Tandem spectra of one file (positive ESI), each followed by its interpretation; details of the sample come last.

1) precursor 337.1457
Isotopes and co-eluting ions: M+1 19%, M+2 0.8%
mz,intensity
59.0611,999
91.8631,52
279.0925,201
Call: Formula candidates: C21H22ClN2+, score 0.14. By mass alone: 59.0611 C2H7N2+. Retention time: 860 s. CE 35.

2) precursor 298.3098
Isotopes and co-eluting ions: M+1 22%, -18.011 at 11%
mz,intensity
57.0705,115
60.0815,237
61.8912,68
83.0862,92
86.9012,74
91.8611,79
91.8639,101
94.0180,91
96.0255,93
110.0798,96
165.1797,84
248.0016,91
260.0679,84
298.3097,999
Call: Composition C19H40NO+; not identified further. Retention time: 861 s. CE 35.

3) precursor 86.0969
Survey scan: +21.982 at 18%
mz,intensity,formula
56.0502,50,C3H6N+
71.0736,619,
86.0969,999,C5H12N+ (precursor)
Call: Tentative composition C5H12N+. Retention time: 867 s. CE 35.
Chance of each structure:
  n,n,n-trimethylethenaminium, C=C[N+](C)(C)C as [M]+, p=0.17
  diethyl(methanidylidene)azanium, [CH-]=[N+](CC)CC as [M+H]+, p=0.07
  N-ethenyl-N-methylethanamine, C=CN(C)CC as [M+H]+, p=0.03
  other, p=0.73

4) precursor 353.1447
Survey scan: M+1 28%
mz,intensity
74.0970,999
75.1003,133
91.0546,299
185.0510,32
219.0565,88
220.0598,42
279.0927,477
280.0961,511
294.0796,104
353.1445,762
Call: By mass alone: 91.0546 C7H7+, 74.0970 C4H12N+. Possible markers: 91.0546 (benzyl or tropylium). Retention time: 868 s. CE 35.

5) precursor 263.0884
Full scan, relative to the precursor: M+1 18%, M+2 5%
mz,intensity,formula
109.0108,29,C6H5S+
152.0619,20,
154.0775,302,C12H10+•
184.0338,25,
185.0416,109,C12H9S+
186.0495,433,C12H10S+•
263.0884,999,C18H15S+ (precursor)
Call: Tentatively triphenylsulfonium, c1ccc([S+](c2ccccc2)c2ccccc2)cc1 or a related isomer (C18H15S, [M]+). Retention time: 873 s. CE 35.
Chance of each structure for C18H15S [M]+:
  triphenylsulfonium, c1ccc([S+](c2ccccc2)c2ccccc2)cc1, p=0.42
  other, p=0.58

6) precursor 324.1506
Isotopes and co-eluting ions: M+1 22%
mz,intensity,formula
201.0460,46,C12H10OP+
219.0567,225,
279.0928,999,C18H16OP+
Call: Tentative composition C20H23NOP+. Retention time: 875 s. CE 35.

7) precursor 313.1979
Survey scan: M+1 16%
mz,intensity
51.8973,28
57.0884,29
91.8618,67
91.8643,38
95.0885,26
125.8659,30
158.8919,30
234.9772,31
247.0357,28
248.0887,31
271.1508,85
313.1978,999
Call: Tentative composition C15H30NaO5+. This ion alone may not settle the call. Retention time: 882 s. CE 35.

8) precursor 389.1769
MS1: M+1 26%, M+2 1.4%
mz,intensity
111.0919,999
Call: Formula candidates: C14H25N6O7+, score 0.10. By mass alone: 111.0919 C6H11N2+. Retention time: 885 s. CE 35.

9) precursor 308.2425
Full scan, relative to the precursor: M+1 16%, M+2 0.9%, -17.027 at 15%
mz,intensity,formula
54.9524,312,
57.0342,999,C3H5O+
63.9212,231,
91.8636,668,
101.0600,321,C5H9O2+
157.1223,558,C9H17O2+
158.8961,301,
270.7944,261,
Call: Tentative composition C15H34NO5+. Retention time: 886 s. CE 35.

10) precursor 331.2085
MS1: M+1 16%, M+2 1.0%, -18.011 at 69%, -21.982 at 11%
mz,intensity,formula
91.0546,10,C7H7+
91.8636,5,
119.0857,6,C9H11+
331.2085,999,C15H32NaO6+ (precursor)
Call: Tentatively PPG (5), CC(O)COC(C)COC(C)COC(C)COC(C)CO (C15H32O6, [M+Na]+). Likely class: Organooxygen compounds. This ion alone may not settle the call. Retention time: 887 s. CE 35.

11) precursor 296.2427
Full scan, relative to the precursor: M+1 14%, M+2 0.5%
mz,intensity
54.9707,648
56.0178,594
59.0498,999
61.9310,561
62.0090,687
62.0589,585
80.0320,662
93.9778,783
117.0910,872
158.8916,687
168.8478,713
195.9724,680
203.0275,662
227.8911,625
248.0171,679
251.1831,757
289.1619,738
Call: Tentative composition C14H34NO5+. A better scan would help confirm this. Some main peaks are unassigned, so the spectrum may be mixed. Retention time: 895 s. CE 35.

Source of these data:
Acquired on: Thermo Q Exactive Orbitrap
Run type: blank
Project: Metabolomic analysis of Axon Regeneration in Xenopus laevis Retina
Accession: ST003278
